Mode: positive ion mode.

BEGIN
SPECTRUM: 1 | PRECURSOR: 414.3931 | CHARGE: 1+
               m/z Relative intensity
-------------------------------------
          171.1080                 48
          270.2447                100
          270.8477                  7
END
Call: The ion is C25H52NO3+. This scan alone may not settle the call. tR 29.8 min.

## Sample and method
Sample origin: Homo sapiens
Mass spectrometer: LTQ Orbitrap Velos
Preparation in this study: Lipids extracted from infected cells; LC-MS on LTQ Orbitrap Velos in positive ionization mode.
Sample: dose: MOI 5; material: cells; treatment: icSARS-CoV delta ORF6 mutant infection; time: 12 h post-infection; strain: 2B4; method: lipidomics, positive ionization, LTQ Orbitrap Velos
Data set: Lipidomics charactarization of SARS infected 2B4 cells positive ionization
